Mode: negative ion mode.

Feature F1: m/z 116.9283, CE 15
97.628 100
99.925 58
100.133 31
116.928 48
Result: Reads as inorganic or metal-containing ion. A better scan would help confirm this. Estimated probability 0.78. tR 0.1 min.

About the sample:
Instrument: Waters SYNAPT G2-S
